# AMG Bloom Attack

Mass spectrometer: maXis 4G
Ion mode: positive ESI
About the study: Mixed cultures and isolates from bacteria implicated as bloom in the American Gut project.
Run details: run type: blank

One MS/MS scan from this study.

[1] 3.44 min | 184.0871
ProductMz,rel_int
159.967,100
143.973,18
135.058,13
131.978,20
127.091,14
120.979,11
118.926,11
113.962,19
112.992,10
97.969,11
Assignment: No formula scored well. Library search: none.
